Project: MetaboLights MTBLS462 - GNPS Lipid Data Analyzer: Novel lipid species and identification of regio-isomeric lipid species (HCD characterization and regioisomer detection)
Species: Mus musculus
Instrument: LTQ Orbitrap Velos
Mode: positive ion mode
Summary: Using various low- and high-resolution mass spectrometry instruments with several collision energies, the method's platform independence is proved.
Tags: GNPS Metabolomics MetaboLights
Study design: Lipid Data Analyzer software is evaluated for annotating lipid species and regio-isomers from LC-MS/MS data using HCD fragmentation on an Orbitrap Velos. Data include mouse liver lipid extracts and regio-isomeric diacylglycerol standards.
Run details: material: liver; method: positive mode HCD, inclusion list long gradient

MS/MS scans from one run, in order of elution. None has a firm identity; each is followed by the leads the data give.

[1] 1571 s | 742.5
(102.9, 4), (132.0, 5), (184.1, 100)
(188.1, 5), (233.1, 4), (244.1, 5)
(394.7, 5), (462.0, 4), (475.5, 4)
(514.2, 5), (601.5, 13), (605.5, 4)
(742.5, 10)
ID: Best ion formula, uncertain: C41H77NO8P+.

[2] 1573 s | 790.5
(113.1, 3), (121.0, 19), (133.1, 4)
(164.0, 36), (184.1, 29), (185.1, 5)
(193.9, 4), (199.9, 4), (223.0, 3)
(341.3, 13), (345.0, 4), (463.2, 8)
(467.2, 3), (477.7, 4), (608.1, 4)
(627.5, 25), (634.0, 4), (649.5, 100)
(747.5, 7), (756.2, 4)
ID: Best ion formula, uncertain: C43H78NNaO8P+. Class: Glycerophospholipids.

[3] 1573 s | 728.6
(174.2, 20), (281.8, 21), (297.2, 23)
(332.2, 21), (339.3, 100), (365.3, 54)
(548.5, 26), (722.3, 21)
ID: Best ion formula, uncertain: C41H79NO7P+.

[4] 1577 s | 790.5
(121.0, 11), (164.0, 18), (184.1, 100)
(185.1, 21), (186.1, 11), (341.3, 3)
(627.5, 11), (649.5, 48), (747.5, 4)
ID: Best ion formula, uncertain: C43H78NNaO8P+. Class: Glycerophospholipids. This scan alone may not settle the call.

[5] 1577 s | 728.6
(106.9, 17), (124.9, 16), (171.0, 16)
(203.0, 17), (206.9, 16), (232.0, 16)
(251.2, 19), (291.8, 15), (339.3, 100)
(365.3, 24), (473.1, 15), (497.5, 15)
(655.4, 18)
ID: Best ion formula, uncertain: C41H79NO7P+.

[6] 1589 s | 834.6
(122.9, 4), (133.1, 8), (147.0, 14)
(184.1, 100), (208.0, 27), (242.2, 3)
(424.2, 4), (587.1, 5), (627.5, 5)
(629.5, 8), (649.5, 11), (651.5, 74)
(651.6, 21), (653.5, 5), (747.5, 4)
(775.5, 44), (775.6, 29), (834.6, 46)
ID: Best ion formula, uncertain: C46H86NNaO8P+.

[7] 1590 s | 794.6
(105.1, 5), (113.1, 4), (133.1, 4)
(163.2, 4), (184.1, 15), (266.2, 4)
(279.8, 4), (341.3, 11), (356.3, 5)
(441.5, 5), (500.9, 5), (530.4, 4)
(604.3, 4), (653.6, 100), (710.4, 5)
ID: The ion is C45H81NO8P+. This scan alone may not settle the call.

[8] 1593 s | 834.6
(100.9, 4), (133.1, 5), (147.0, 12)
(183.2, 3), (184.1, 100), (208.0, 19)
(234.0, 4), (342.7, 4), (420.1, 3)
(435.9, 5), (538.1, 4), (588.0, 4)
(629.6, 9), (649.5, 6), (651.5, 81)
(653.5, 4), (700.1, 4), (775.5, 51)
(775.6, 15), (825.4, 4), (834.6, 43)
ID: Best ion formula, uncertain: C46H86NNaO8P+.
